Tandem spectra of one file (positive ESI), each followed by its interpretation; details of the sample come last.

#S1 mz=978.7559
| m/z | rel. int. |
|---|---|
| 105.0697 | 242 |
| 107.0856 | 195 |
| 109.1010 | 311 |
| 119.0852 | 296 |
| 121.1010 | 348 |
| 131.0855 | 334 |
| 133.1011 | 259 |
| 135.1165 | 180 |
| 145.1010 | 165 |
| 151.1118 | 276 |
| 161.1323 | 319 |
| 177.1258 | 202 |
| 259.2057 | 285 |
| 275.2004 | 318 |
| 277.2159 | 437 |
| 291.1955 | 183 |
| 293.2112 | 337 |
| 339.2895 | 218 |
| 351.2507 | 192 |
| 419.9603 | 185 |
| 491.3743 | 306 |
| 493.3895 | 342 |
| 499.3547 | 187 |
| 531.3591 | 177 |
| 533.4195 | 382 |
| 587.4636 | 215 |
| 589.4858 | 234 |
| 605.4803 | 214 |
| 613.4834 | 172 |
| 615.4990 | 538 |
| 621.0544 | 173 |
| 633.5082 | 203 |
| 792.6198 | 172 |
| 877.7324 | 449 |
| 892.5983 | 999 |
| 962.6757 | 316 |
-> Low-mass fragments fit 161.1323 C12H17+, 151.1118 C10H15O+, 145.1010 C11H13+, 131.0855 C10H11+, 119.0852 C9H11+, 109.1010 C8H13+, 107.0856 C8H11+, 105.0697 C8H9+. No confident formula. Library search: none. Observed at 5.6 min. Collision energy 35.

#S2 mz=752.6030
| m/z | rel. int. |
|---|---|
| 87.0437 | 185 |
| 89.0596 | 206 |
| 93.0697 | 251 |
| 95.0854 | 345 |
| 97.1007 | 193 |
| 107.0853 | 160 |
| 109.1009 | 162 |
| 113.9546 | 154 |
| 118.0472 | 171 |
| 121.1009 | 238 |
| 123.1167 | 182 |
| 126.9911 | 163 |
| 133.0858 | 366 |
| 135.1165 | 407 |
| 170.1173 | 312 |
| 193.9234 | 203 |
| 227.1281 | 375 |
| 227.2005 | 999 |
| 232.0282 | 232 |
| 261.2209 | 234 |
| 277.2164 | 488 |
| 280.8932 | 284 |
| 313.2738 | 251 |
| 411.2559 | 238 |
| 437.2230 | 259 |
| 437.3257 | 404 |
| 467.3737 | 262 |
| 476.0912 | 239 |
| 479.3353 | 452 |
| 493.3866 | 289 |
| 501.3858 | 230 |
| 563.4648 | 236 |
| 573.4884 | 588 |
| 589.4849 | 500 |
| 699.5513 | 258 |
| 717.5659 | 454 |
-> Tentative composition C44H82NO8+. (p = 0.52). Observed at 5.6 min. Collision energy 35.
Peak formulas, by exact mass: 87.0437 C4H7O2+; 93.0697 C7H9+; 95.0854 C7H11+; 97.1007 C7H13+; 107.0853 C8H11+; 109.1009 C8H13+; 123.1167 C9H15+; 170.1173 C9H16NO2+; 227.1281 C12H19O4+; 227.2005 C14H27O2+; 261.2209 C18H29O+; 277.2164 C18H29O2+; 313.2738 C19H37O3+; 437.3257 C26H45O5+; 467.3737 C28H51O5+; 479.3353 C28H47O6+; 493.3866 C30H53O5+; 563.4648 C35H63O5+; 573.4884 C37H65O4+; 699.5513 C44H75O6+ loss of 2 H2O + NH3; 717.5659 C44H77O7+ loss of H2O + NH3

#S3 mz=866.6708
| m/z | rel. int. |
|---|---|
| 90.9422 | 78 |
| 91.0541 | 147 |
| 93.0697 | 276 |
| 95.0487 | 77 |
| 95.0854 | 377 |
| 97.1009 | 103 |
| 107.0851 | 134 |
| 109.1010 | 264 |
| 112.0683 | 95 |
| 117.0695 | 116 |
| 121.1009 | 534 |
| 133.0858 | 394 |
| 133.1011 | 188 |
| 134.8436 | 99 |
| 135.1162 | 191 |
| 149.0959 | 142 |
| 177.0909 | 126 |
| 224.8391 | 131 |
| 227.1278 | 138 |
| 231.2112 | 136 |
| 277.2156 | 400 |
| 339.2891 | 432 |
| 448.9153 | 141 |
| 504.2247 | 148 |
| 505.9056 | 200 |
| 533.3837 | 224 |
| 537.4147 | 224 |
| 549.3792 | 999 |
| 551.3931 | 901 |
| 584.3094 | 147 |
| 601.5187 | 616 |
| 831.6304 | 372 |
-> Losses from the precursor: H2O + NH3 to 831.6304. Low-mass fragments fit 149.0959 C10H13O+, 117.0695 C9H9+, 109.1010 C8H13+, 107.0851 C8H11+, 97.1009 C7H13+, 95.0854 C7H11+, 93.0697 C7H9+, 91.0541 C7H7+. No confident formula. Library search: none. Observed at 5.6 min. Collision energy 35.

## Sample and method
Organism: Homo sapiens
Acquired on: Obitrap ID-X Tribrid
Sample metadata: method: reversed-phase C18, positive ESI, lipidomics; clinical group: deceased body donor; material: tibial bone; time: 872 days post-mortem; decomposition stage: Skeletonised
Study: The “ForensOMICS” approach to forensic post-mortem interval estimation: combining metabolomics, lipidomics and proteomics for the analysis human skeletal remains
